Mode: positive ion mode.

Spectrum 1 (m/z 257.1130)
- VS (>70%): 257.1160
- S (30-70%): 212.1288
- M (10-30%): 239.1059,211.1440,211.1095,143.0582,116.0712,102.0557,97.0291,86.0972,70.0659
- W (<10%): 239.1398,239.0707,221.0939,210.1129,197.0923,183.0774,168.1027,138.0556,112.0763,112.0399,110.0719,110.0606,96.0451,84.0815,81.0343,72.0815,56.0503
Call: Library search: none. Formula: undetermined. Mass differences fit 2 H2O to 221.0939, CH2O2 to 211.1095, C2H4O2 to 197.0923. Low-mass fragments fit 116.0712 C5H10NO2+, 110.0719 C5H8N3+, 102.0557 C4H8NO2+, 97.0291 C5H5O2+, 86.0972 C5H12N+, 84.0815 C5H10N+, 81.0343 C5H5O+, 70.0659 C4H8N+. Elutes at 5.3 min.

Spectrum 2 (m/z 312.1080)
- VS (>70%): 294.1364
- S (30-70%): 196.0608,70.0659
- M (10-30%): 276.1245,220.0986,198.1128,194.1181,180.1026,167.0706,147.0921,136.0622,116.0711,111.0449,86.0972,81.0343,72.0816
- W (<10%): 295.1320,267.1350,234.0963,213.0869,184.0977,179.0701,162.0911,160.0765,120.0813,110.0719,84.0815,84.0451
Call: Ion formula probably C14H18NO7+. This ion alone may not settle the call. Elutes at 5.3 min.

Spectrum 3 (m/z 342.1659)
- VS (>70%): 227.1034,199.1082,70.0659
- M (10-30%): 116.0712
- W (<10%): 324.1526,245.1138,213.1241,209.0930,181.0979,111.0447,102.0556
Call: Main product ions: 227.1034 C10H15N2O4+, 199.1082 C9H15N2O3+, 116.0712 C5H10NO2+, 70.0659 C4H8N+. [M+H]+ of C15H23N3O6; probably Pro-Glu-Pro, O=C(O)CCC(NC(=O)C1CCCN1)C(=O)N1CCCC1C(=O)O or a near isomer. Class: Polypeptides. Elutes at 5.3 min.
Ranked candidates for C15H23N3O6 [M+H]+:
  Pro-Glu-Pro, O=C(O)CCC(NC(=O)C1CCCN1)C(=O)N1CCCC1C(=O)O 0.73
  something else 0.27

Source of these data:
Source given for the study: cereal vinegar sediment (food)
MS platform: Q Exactive HF-X
Preparation in this study: 100 mg sediment extracted with 80% methanol containing 2-chlorophenylalanine, bead grinding, ultrasonication, centrifugation, 0.22 um filtration. Vanquish UHPLC, HSS T3 column, Q Exactive HF-X, positive mode, DDA HCD.
Material: cereal vinegar sediment
Method: positive mode, HSS T3, Q Exactive HF-X
Extract: 80% methanol
Data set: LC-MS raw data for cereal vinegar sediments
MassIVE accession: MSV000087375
